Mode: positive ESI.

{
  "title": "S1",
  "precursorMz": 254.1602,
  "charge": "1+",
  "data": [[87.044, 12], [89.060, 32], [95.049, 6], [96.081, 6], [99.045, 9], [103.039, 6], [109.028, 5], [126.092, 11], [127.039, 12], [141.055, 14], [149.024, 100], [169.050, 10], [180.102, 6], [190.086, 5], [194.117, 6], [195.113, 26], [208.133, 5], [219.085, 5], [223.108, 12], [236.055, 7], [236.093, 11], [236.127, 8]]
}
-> Small ions: 89.060 C4H9O2+. Formula: undetermined. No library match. Retention time: 0.7 min.

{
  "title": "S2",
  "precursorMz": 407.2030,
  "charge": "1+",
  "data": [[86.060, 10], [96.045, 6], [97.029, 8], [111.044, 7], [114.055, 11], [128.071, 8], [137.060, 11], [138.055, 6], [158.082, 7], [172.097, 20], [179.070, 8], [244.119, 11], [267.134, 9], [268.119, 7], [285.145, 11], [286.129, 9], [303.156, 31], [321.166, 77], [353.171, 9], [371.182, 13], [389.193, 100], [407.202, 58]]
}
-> Ion formula probably C17H31N2O9+. A better scan would help confirm this. Estimated probability 0.67. Retention time: 0.7 min.
Fragment ions: 407.202 = precursor; 389.193 = C17H29N2O8+ loss of H2O; 371.182 = C17H27N2O7+ loss of 2 H2O; 353.171 = C17H25N2O6+ loss of 3 H2O; 321.166 = C13H25N2O7+ loss of C4H6O2; 303.156 = C13H23N2O6+ loss of C4H8O3; 286.129 = C13H20NO6+ loss of C4H11NO3; 285.145 = C13H21N2O5+ loss of C4H10O4; 244.119 = C11H18NO5+ loss of C6H13NO4; 179.070 = C10H11O3+; 172.097 = C8H14NO3+; 158.082 = C7H12NO3+; 138.055 = C7H8NO2+; 137.060 = C8H9O2+; 128.071 = C6H10NO2+; 114.055 = C5H8NO2+; 111.044 = C6H7O2+; 97.029 = C5H5O2+; 96.045 = C5H6NO+; 86.060 = C4H8NO+

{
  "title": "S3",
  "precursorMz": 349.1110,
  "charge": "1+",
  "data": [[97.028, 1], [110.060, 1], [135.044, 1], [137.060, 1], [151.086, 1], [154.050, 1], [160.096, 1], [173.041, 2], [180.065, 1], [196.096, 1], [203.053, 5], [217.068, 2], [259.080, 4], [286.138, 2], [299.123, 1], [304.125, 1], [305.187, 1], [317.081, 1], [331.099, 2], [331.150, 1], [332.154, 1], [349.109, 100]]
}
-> Ion C12H22NaO10+, likely [M+Na]+ of C12H22O10; structure open. Estimated probability 0.81. Retention time: 0.7 min.
Chance of each structure for C12H22O10 [M+Na]+: Neohesperidose, CC1OC(OC2C(O)OC(CO)C(O)C2O)C(O)C(O)C1O, p=6%; OCC1OC(OC2C(CO)OCC(O)C2O)C(O)C(O)C1O, p=5%; beta-Glcp-(1->3)-Fucp, CC1OC(O)C(O)C(OC2OC(CO)C(O)C(O)C2O)C1O, p=3%; other, p=86%
Fragment ions: 349.109 = precursor; 259.080 = C9H16NaO7+ loss of C3H6O3; 217.068 = C7H14NaO6+ loss of C5H8O4; 203.053 = C6H12NaO6+ loss of C6H10O4; 173.041 = C5H10NaO5+ loss of C7H12O5; 137.060 = C8H9O2+; 135.044 = C8H7O2+; 97.028 = C5H5O2+

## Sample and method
Source given for the study: environmental samples
MS platform: Q Exactive
Setting: coral reef
Material: reef water dissolved organic matter
Study: Moorea2021 Diel PearlJam Recharge
